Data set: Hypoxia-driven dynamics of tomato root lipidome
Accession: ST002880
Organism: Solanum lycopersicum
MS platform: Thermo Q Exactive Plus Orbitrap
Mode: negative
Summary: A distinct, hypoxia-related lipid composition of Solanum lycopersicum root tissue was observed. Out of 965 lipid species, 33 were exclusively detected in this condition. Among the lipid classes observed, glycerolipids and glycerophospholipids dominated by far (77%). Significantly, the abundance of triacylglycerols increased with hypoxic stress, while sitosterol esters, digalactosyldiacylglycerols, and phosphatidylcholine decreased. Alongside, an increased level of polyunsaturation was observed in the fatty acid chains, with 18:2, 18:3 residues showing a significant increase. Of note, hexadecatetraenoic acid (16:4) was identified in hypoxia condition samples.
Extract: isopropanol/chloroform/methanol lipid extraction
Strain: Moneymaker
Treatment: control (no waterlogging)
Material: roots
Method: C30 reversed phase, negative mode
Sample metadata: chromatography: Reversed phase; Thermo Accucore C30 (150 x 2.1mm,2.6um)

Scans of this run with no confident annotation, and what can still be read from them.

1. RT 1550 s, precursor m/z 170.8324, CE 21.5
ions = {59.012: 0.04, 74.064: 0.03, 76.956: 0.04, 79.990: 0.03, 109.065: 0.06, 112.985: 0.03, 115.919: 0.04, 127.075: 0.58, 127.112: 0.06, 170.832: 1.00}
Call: Reads as inorganic or metal-containing ion. This scan alone may not settle the call. (p = 0.78) The spectrum may be mixed.

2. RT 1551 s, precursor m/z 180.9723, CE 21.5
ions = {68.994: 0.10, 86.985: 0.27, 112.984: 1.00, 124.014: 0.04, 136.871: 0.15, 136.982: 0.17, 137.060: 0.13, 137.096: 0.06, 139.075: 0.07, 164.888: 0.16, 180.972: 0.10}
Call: Reads as inorganic or metal-containing ion. (p = 0.80) The spectrum may be mixed.

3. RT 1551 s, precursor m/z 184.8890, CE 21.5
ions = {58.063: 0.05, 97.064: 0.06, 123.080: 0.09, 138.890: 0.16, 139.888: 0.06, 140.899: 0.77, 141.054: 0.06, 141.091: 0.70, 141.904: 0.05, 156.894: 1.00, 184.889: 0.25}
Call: Precursor loses CO to 156.894, CO2 to 140.899. No confident formula. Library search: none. The spectrum may be mixed.

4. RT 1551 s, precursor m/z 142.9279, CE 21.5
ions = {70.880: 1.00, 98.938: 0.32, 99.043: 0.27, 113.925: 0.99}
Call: Reads as inorganic or metal-containing ion. (p = 0.80) The spectrum may be mixed.

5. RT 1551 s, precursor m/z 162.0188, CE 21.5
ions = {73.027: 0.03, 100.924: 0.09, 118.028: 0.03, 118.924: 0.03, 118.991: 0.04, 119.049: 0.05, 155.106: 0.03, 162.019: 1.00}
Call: Reads as inorganic or metal-containing ion. This scan alone may not settle the call. (p = 0.78) The spectrum may be mixed.

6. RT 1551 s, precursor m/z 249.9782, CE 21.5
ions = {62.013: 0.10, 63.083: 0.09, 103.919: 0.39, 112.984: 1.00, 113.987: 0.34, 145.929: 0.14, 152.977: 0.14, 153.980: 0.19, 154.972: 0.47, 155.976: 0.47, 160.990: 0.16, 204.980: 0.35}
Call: Reads as inorganic or metal-containing ion. (p = 0.80) The spectrum may be mixed.

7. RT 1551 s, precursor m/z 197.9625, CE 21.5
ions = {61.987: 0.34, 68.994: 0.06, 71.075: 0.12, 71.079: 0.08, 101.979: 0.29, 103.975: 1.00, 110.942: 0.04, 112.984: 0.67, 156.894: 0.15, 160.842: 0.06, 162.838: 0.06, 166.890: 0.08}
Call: Reads as inorganic or metal-containing ion. (p = 0.80)

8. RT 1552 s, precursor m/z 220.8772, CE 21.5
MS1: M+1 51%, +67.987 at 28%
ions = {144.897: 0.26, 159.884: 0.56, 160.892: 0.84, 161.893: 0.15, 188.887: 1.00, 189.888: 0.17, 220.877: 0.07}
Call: Reads as inorganic or metal-containing ion. (p = 0.80)

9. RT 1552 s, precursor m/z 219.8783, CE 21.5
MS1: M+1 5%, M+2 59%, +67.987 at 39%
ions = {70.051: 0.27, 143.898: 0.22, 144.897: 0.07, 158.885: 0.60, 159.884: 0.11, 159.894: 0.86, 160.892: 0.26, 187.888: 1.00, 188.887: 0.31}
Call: Reads as inorganic or metal-containing ion. (p = 0.80)

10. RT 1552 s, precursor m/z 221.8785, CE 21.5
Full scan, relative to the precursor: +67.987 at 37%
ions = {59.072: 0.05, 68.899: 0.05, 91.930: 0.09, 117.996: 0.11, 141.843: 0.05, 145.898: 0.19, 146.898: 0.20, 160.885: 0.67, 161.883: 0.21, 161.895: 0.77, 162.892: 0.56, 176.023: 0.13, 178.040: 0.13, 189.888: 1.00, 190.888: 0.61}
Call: Reads as inorganic or metal-containing ion. (p = 0.80)

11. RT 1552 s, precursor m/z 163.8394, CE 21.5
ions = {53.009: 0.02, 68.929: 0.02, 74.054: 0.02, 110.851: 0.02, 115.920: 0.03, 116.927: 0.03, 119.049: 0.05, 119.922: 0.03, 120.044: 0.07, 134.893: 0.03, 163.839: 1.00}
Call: Reads as inorganic or metal-containing ion. This scan alone may not settle the call. (p = 0.78)

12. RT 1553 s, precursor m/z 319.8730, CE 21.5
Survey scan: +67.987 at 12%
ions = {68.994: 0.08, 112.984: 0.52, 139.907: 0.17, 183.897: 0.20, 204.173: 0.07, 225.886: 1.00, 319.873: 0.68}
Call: Reads as inorganic or metal-containing ion. (p = 0.80)

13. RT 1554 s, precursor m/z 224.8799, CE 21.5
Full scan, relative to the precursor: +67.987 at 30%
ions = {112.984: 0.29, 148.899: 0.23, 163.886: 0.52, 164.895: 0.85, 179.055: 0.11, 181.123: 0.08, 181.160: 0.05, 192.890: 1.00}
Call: Reads as inorganic or metal-containing ion. (p = 0.80)

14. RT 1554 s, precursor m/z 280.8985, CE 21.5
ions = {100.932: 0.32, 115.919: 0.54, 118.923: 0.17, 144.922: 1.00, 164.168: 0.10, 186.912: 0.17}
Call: Reads as inorganic or metal-containing ion. (p = 0.80)

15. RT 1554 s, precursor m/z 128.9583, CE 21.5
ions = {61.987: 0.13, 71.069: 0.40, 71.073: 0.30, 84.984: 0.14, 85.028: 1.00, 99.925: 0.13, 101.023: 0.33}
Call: Reads as inorganic or metal-containing ion. This scan alone may not settle the call. (p = 0.78) The spectrum may be mixed.
